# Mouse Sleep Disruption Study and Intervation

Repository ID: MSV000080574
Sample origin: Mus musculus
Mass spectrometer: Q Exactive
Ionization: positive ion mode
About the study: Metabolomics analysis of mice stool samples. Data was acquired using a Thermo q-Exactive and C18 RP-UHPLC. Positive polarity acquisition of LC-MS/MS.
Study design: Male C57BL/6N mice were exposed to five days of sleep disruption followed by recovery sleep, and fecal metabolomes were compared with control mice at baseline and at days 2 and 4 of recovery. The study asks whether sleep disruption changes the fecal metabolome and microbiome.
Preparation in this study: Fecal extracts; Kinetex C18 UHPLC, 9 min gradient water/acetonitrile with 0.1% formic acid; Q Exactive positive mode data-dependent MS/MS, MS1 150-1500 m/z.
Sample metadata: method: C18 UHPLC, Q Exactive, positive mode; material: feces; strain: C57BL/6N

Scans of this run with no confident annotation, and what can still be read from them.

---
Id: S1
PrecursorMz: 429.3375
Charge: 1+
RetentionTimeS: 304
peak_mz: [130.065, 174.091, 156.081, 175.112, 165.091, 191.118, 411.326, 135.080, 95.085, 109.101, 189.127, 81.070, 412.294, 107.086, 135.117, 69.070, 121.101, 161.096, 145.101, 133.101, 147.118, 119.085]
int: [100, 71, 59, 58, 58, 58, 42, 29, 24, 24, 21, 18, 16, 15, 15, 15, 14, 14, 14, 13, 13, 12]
ion: [null, null, null, "C12H15O+", "C10H13O2+", null, "C28H43O2+ (loss of H2O)", "C9H11O+", "C7H11+", "C8H13+", "C13H17O+", "C6H9+", null, "C8H11+", "C10H15+", "C5H9+", null, "C11H13O+", "C11H13+", "C10H13+", "C11H15+", "C9H11+"]
Call: Tentative composition C28H45O3+.

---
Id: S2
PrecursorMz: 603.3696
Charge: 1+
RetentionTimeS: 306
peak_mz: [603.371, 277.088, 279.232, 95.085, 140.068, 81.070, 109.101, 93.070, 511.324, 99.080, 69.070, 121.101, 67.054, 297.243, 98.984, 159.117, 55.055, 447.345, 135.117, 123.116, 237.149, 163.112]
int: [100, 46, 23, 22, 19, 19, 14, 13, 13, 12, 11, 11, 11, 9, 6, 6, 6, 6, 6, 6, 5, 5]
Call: Low-mass fragments fit 163.112 C11H15O+, 159.117 C12H15+, 135.117 C10H15+, 123.116 C9H15+, 109.101 C8H13+, 95.085 C7H11+, 93.070 C7H9+, 81.070 C6H9+, 69.070 C5H9+, 67.054 C5H7+, 55.055 C4H7+. No formula scored well. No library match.

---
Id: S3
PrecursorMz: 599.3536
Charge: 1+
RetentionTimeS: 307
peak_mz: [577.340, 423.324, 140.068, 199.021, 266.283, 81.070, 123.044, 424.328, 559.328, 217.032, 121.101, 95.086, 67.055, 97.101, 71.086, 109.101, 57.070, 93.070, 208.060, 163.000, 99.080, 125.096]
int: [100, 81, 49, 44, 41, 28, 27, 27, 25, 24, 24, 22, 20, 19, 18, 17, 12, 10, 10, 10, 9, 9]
ion: [null, "C27H44NaO2+ (loss of C6H8O6)", null, "C6H8NaO6+", null, "C6H9+", "C7H7O2+", null, null, "C6H10NaO7+", null, "C7H11+", "C5H7+", "C7H13+", "C5H11+", "C8H13+", "C4H9+", "C7H9+", null, "C6H4NaO4+", "C6H11O+", "C8H13O+"]
Call: Tentative composition C33H52NaO8+.
Candidates for C33H52O8 [M+Na]+, with the chance of each: 0.14 calcidiol 3-O-(beta-glucuronide), C=C1CCC(OC2OC(C(=O)O)C(O)C(O)C2O)CC1=CC=C1CCCC2(C)C1CCC2C(C)CCCC(C)(C)O; 0.11 calcidiol 25-O-(beta-glucuronide), C=C1CCC(O)CC1=CC=C1CCCC2(C)C1CCC2C(C)CCCC(C)(C)OC1OC(C(=O)O)C(O)C(O)C1O; 0.06 C=C1CC(O)CCC1=CC=C1CCCC2(C)C1CCC2C(C)CCCC(C)(C)OC1OC(C(=O)O)C(O)C(O)C1O; 0.69 other
